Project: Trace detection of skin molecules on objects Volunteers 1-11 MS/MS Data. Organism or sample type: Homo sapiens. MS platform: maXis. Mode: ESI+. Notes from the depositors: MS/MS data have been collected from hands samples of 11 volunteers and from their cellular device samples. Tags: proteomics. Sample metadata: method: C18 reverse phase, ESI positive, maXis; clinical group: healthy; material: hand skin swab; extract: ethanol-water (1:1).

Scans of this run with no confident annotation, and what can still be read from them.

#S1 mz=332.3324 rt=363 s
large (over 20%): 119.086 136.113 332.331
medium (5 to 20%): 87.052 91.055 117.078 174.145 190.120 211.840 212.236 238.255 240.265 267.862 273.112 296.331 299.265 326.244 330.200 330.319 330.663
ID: Tentatively Benzyl-dimethyl-tetradecylammonium, CCCCCCCCCCCCCC[N+](C)(C)Cc1ccccc1 or a related isomer (C23H42N, [M]+).

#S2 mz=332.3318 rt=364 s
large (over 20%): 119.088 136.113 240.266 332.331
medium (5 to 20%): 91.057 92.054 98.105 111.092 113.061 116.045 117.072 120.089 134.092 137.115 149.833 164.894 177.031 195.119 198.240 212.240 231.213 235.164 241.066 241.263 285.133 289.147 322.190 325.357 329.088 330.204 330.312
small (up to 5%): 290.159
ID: Best ion formula, uncertain: C23H42N+. This scan alone may not settle the call. Some main peaks are unassigned, so the spectrum may be mixed.

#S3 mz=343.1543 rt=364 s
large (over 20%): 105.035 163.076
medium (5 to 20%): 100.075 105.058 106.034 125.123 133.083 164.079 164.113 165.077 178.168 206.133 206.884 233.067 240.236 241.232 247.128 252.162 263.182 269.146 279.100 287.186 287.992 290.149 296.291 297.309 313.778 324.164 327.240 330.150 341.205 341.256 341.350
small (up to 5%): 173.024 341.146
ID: Best ion formula, uncertain: C20H23O5+. This scan alone may not settle the call. Some main peaks are unassigned, so the spectrum may be mixed.

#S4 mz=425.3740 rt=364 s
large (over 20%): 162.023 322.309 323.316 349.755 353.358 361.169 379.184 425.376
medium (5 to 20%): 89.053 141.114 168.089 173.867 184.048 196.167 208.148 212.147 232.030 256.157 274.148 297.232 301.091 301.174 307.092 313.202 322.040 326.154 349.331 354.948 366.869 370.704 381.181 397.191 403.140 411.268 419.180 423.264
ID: Best ion formula, uncertain: C25H49N2O3+. This scan alone may not settle the call. Some main peaks are unassigned, so the spectrum may be mixed.

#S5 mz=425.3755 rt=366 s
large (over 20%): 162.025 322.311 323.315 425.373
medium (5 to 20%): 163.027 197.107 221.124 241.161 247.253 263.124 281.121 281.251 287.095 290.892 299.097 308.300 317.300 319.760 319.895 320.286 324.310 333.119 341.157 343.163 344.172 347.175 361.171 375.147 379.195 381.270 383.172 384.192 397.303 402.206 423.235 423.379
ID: Best ion formula, uncertain: C25H49N2O3+. This scan alone may not settle the call. Some main peaks are unassigned, so the spectrum may be mixed.

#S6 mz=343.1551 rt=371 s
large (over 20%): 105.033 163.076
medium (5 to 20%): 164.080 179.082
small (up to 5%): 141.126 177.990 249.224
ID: Tentatively Di(propylene glycol) dibenzoate, CC(COCC(C)OC(=O)c1ccccc1)OC(=O)c1ccccc1 or a related isomer (C20H22O5, [M+H]+). This scan alone may not settle the call. Confidence 0.52.
Chance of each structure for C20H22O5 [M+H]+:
- Di(propylene glycol) dibenzoate, CC(COCC(C)OC(=O)c1ccccc1)OC(=O)c1ccccc1 (36%)
- 2-(2-benzoyloxypropoxy)propyl benzoate, CC(COC(=O)c1ccccc1)OCC(C)OC(=O)c1ccccc1 (15%)
- 3-(3-benzoyloxypropoxy)propyl benzoate, O=C(OCCCOCCCOC(=O)c1ccccc1)c1ccccc1 (5%)
- other (44%)
Annotated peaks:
- m/z 163.076 C10H11O2+
- m/z 105.033 C7H5O+

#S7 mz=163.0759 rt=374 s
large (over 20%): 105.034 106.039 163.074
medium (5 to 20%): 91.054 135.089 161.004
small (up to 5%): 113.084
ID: Best ion formula, uncertain: C10H11O2+. This scan alone may not settle the call.

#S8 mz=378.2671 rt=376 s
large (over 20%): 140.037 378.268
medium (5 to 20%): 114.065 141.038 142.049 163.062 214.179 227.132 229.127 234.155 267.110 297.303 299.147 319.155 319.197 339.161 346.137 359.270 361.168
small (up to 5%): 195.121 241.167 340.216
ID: Best ion formula, uncertain: C22H36NO4+. Some main peaks are unassigned, so the spectrum may be mixed.

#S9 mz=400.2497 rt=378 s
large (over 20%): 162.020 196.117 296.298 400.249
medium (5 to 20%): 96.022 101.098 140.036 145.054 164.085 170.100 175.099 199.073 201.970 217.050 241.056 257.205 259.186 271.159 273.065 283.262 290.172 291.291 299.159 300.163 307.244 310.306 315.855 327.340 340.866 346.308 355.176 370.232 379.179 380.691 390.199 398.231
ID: Best ion formula, uncertain: C19H39NNaO4S+. This scan alone may not settle the call.

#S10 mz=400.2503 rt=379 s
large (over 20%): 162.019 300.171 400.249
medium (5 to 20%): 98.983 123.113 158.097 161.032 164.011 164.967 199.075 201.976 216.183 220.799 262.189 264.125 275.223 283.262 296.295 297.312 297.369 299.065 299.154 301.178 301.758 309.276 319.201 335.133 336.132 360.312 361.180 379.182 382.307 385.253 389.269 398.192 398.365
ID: Best ion formula, uncertain: C19H39NNaO4S+. This scan alone may not settle the call.

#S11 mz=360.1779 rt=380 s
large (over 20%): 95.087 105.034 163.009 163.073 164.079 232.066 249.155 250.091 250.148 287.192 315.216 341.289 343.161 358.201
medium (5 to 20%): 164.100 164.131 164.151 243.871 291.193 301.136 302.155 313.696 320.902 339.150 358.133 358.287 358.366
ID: Low-mass fragments fit 95.087 C7H11+. Ranked ion formulas (unconfirmed): C19H26N3O2S+ (59% of fragment height). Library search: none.

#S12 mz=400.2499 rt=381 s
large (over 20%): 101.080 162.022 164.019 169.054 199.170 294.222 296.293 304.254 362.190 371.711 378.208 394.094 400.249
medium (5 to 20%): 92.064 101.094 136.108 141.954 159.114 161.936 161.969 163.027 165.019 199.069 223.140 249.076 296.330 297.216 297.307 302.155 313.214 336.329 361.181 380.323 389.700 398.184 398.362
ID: Best ion formula, uncertain: C19H39NNaO4S+. This scan alone may not settle the call.

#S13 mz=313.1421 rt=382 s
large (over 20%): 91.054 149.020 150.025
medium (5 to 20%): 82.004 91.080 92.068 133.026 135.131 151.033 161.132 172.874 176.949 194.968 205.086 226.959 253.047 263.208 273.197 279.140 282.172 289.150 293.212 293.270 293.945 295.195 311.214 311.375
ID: Likely formula C17H22O4 ([M+Na]+, ion C17H22NaO4+). This scan alone may not settle the call. Confidence 0.71.
Annotated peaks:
- m/z 205.086 C12H13O3+
- m/z 161.132 C12H17+
- m/z 149.020 C6H6NaO3+
- m/z 133.026 C6H6NaO2+
- m/z 91.054 C7H7+

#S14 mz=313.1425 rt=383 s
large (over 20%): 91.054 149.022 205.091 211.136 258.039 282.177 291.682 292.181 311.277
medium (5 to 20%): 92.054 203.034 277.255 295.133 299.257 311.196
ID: Best ion formula, uncertain: C17H22NaO4+. This scan alone may not settle the call.

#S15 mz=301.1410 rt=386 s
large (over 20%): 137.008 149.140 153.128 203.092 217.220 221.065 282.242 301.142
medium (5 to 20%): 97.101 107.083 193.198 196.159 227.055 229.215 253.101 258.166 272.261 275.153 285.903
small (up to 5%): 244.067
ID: Low-mass fragments fit 153.128 C10H17O+, 149.140 C5H17N4O+, 97.101 C7H13+. No confident formula. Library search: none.

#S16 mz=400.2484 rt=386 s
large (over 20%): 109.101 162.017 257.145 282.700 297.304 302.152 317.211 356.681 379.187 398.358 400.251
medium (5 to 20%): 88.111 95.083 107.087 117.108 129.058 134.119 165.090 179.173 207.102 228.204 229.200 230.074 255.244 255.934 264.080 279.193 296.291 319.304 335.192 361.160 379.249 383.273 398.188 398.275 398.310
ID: Low-mass fragments fit 109.101 C8H13+, 88.111 C5H14N+. No confident formula. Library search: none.
